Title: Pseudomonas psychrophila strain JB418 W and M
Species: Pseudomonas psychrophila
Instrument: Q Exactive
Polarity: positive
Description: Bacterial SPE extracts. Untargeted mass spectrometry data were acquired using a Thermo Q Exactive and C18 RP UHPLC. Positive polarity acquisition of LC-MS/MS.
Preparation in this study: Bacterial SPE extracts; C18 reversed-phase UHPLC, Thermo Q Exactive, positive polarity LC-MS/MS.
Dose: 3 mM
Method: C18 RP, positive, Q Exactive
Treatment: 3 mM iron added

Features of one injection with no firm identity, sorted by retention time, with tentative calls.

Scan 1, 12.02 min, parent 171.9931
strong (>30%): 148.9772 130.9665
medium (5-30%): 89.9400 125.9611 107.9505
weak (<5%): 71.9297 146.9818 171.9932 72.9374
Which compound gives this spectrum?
Likely inorganic or metal-containing ion.

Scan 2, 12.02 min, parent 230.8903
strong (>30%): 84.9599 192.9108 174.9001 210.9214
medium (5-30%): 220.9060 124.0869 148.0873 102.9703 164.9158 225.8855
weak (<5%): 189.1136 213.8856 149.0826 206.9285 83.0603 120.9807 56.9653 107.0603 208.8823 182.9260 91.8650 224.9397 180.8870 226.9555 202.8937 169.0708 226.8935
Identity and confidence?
Likely inorganic or metal-containing ion.

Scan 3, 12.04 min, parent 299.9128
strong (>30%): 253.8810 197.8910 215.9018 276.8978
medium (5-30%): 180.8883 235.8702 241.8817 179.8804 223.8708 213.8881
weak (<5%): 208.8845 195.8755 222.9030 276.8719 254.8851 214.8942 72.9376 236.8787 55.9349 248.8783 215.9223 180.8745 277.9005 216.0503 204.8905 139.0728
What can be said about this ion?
Likely inorganic or metal-containing ion.

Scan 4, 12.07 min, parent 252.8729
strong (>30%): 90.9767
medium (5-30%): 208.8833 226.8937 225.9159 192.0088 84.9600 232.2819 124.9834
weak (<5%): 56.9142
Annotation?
Likely inorganic or metal-containing ion.

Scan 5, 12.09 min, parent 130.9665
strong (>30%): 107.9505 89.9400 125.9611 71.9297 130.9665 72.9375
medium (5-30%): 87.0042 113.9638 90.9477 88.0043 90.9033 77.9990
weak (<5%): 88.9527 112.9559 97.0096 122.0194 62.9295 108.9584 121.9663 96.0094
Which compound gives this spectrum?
Reads as iron adduct ion (FeC2H5NO2+).

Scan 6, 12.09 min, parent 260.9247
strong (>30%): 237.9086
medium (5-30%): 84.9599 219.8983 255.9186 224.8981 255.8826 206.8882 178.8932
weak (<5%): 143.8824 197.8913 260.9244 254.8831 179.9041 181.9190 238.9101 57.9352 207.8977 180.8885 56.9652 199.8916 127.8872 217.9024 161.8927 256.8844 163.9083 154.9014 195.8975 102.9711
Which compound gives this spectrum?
Likely inorganic or metal-containing ion.

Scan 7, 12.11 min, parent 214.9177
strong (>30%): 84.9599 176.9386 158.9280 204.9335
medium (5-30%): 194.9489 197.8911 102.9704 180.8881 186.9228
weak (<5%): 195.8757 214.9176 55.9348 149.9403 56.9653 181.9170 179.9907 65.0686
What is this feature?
Likely inorganic or metal-containing ion.

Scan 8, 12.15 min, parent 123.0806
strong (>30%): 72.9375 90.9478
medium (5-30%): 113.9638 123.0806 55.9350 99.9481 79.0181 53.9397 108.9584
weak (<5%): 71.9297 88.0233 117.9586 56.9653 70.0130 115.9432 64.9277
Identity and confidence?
Ion formula C8H11O+; adduct and structure open. This scan alone may not settle the call. Some main peaks are unassigned, so the spectrum may be mixed.
